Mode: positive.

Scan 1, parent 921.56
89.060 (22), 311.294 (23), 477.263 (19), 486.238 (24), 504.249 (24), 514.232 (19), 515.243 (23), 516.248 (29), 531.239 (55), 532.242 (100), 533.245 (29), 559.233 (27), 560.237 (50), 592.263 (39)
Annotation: By mass alone: 89.060 C4H9O2+. Often a marker: 89.060 (polyethylene glycol unit); isomers are possible. Elutes at 10.6 min.

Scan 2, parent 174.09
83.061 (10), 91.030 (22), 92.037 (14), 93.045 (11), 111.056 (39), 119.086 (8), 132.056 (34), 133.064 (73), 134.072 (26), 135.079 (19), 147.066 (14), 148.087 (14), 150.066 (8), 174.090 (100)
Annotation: By mass alone: 147.066 C7H7N4+, 134.072 C7H8N3+, 132.056 C7H6N3+, 119.086 C9H11+. Elutes at 10.7 min.

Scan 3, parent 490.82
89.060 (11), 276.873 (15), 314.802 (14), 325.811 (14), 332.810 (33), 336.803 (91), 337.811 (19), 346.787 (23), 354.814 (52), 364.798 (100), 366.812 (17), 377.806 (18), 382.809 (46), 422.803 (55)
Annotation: Reads as inorganic or metal-containing ion. Elutes at 10.7 min.

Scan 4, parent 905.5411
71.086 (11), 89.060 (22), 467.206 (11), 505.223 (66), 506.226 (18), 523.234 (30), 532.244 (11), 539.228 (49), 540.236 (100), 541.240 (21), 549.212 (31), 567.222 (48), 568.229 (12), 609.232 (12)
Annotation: By mass alone: 89.060 C4H9O2+, 71.086 C5H11+. Often a marker: 89.060 (polyethylene glycol unit); isomers are possible. Elutes at 10.7 min.

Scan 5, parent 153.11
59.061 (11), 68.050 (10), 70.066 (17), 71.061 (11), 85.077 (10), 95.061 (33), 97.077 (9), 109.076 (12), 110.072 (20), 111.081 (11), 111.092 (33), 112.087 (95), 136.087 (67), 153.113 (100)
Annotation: By mass alone: 85.077 C4H9N2+, 71.061 C3H7N2+. Elutes at 10.7 min.

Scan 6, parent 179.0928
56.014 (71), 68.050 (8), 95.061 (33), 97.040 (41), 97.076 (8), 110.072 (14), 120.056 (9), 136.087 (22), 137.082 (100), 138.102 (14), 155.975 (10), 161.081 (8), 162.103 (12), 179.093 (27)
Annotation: By mass alone: 161.081 C7H13O4+, 137.082 C6H9N4+, 136.087 C7H10N3+, 120.056 C6H6N3+, 110.072 C5H8N3+, 97.076 C5H9N2+, 97.040 C4H5N2O+, 95.061 C5H7N2+, 68.050 C4H6N+. Elutes at 10.7 min.

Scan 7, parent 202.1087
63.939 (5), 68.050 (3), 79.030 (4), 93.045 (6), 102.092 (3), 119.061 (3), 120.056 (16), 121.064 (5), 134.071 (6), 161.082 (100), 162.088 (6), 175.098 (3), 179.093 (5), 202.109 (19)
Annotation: By mass alone: 161.082 C8H9N4+, 134.071 C7H8N3+, 120.056 C6H6N3+, 93.045 C5H5N2+. Elutes at 10.7 min.

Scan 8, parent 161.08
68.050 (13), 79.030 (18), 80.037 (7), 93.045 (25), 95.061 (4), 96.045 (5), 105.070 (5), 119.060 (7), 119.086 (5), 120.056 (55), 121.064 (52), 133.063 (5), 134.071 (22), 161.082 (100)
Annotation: By mass alone: 96.045 C5H6NO+, 95.061 C5H7N2+, 93.045 C5H5N2+, 79.030 C4H3N2+, 68.050 C4H6N+. Elutes at 10.8 min.

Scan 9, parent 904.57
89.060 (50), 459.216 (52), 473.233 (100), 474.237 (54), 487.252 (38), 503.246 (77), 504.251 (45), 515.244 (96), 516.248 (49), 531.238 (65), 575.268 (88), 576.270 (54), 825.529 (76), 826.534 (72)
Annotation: By mass alone: 89.060 C4H9O2+. Often a marker: 89.060 (polyethylene glycol unit); isomers are possible. Elutes at 10.8 min.

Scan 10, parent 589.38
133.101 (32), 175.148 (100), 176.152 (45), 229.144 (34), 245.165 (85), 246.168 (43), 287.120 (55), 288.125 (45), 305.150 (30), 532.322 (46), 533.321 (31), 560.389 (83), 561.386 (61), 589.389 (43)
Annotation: Unassigned. Elutes at 10.8 min.

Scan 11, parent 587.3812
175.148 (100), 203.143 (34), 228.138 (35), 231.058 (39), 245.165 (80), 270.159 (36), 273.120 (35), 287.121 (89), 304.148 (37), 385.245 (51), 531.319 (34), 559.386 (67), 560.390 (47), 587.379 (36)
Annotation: No annotation. Elutes at 10.9 min.

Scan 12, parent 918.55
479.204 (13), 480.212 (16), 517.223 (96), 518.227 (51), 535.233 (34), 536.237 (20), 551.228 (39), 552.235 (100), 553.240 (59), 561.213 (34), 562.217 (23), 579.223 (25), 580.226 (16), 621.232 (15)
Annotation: Unassigned. Elutes at 10.9 min.

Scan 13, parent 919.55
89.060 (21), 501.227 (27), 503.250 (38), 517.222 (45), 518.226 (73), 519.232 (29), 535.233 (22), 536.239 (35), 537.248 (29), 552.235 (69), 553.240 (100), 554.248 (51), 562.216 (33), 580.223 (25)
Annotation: Best ion formula, uncertain: C55H73N4O8+. Likely class: Tetrapyrroles and derivatives. What was isolated is the M+2 isotope of that ion. Elutes at 10.9 min.

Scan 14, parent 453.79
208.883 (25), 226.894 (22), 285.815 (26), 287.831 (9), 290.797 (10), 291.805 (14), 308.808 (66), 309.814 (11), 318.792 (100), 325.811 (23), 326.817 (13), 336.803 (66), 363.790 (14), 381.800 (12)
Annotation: Reads as inorganic or metal-containing ion. Elutes at 10.9 min.

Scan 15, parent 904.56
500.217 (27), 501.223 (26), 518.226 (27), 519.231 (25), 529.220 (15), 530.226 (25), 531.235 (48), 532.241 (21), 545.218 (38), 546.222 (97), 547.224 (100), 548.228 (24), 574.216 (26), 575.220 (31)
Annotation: No annotation. Elutes at 10.9 min.

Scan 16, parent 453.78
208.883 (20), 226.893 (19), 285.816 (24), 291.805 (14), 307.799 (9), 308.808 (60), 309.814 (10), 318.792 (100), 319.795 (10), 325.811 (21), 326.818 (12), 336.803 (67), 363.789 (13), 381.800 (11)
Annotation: Reads as inorganic or metal-containing ion. Elutes at 11.0 min.

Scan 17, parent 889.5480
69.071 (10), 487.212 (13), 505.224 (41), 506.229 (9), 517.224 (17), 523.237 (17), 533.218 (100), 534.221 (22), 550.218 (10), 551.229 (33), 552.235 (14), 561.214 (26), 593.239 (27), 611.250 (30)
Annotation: By mass alone: 69.071 C5H9+. Elutes at 11.0 min.

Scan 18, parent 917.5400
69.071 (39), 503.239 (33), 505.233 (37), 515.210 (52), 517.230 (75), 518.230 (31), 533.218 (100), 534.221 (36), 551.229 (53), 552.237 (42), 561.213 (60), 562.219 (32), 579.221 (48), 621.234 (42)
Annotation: By mass alone: 69.071 C5H9+. Elutes at 11.0 min.

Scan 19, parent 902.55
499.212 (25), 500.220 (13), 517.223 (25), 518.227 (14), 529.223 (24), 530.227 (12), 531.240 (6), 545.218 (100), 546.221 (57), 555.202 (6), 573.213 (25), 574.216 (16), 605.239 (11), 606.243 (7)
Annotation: C55H73N4O7+; most likely C55H72N4O7 as [M+H]+. No structure assigned. What was isolated is the M+1 isotope of that ion. Elutes at 11.0 min.

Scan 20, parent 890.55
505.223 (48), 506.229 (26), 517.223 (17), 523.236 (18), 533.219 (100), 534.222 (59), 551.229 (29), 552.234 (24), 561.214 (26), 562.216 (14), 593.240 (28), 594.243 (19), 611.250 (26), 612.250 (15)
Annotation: C54H73N4O7+; most likely C54H72N4O7 as [M+H]+. No structure assigned. Likely class: Tetrapyrroles and derivatives. What was isolated is the M+1 isotope of that ion. Elutes at 11.0 min.

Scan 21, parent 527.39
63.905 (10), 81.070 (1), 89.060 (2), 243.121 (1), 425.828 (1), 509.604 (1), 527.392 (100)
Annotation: By mass alone: 89.060 C4H9O2+, 81.070 C6H9+. Often a marker: 89.060 (polyethylene glycol unit); isomers are possible. Elutes at 11.0 min.

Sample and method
Species: Euphorbiaceae
Instrument: Q-Exactive Plus
Preparation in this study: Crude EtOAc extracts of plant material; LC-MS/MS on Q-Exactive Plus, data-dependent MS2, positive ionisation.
Material: plant crude extract
Extract: ethyl acetate
Method: Q-Exactive Plus, ddMS2, positive mode
Setting: New Caledonia
Data set: New Caledonian Euphorbiaceae part2
